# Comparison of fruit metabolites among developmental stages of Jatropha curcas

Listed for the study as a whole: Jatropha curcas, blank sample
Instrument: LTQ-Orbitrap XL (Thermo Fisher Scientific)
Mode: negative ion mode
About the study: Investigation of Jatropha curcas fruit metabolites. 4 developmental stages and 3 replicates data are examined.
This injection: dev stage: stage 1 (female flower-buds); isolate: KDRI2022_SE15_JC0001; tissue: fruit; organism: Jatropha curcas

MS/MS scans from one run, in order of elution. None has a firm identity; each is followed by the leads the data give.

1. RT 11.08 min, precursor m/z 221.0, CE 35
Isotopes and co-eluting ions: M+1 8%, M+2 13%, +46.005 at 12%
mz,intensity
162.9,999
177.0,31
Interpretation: The ion is C8H5Cl2O3-. What was isolated is the M+2 isotope of that ion.

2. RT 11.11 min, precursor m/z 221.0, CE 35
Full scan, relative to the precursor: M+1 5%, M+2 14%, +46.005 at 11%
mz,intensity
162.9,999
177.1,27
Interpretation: The ion is C8H5Cl2O3-. What was isolated is the M+2 isotope of that ion.

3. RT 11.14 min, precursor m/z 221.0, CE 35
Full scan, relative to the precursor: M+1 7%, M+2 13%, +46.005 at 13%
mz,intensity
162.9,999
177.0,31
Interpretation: Reads as inorganic or metal-containing ion. This scan alone may not settle the call. (p = 0.78)

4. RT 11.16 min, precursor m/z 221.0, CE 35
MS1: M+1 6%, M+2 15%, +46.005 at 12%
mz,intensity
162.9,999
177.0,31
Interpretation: Best ion formula, uncertain: C8H5Cl2O3-. What was isolated is the M+2 isotope of that ion.

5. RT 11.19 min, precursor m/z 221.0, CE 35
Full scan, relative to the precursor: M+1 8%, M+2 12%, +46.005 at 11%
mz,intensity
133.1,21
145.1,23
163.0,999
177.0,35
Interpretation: Best ion formula, uncertain: C8H5Cl2O3-. What was isolated is the M+2 isotope of that ion.

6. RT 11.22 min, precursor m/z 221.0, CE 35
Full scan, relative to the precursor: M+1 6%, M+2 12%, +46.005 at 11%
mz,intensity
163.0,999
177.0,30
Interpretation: Reads as inorganic or metal-containing ion. (p = 0.80)

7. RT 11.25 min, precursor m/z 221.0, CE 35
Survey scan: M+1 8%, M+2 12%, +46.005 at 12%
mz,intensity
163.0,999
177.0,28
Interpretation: The ion is C8H5Cl2O3-. What was isolated is the M+2 isotope of that ion.

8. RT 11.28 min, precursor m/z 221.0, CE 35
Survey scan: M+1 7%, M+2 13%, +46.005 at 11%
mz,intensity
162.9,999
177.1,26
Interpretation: Tentatively 2,4-Dichlorophenoxyacetic acid, O=C(O)COc1ccc(Cl)cc1Cl (C8H6Cl2O3, [M-H]-). What was isolated is the M+2 isotope of that ion. (p = 0.62)

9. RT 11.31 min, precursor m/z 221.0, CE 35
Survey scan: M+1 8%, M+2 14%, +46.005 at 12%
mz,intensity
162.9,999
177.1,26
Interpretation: The ion is C8H5Cl2O3-. What was isolated is the M+2 isotope of that ion.

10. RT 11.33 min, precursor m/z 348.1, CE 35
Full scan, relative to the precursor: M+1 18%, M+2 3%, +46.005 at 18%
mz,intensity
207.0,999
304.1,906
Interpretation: Best ion formula, uncertain: C16H18N3O4S-. This scan alone may not settle the call.

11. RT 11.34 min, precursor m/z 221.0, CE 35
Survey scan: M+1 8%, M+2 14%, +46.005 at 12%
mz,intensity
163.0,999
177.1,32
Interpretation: The ion is C8H5Cl2O3-. What was isolated is the M+2 isotope of that ion.

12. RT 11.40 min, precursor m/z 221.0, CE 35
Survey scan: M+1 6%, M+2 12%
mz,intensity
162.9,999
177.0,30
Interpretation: The ion is C8H5Cl2O3-. What was isolated is the M+2 isotope of that ion.

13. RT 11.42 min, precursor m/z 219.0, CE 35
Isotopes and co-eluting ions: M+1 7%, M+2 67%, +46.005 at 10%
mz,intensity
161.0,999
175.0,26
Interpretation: Best ion formula, uncertain: C8H5Cl2O3-.

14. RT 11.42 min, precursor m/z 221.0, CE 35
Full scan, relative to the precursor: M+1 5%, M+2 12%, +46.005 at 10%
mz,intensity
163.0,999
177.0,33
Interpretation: Tentatively 2,4-Dichlorophenoxyacetic acid, O=C(O)COc1ccc(Cl)cc1Cl (C8H6Cl2O3, [M-H]-). What was isolated is the M+2 isotope of that ion. (p = 0.67)

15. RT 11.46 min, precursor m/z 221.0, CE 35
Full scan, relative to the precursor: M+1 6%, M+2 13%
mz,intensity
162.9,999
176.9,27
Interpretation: The ion is C8H5Cl2O3-. What was isolated is the M+2 isotope of that ion.

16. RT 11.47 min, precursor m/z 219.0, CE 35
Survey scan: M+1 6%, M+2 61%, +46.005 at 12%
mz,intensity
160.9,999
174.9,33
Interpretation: The ion is C8H5Cl2O3-. This scan alone may not settle the call.

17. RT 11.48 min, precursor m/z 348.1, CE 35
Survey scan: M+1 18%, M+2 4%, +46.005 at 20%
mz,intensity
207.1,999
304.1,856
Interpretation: Best ion formula, uncertain: C16H18N3O4S-. This scan alone may not settle the call.

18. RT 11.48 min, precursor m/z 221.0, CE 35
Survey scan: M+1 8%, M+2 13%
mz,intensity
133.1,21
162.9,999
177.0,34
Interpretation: Best ion formula, uncertain: C8H5Cl2O3-. What was isolated is the M+2 isotope of that ion.

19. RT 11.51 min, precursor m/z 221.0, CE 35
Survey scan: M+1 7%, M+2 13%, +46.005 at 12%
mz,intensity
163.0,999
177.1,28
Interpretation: Reads as inorganic or metal-containing ion. (p = 0.65)
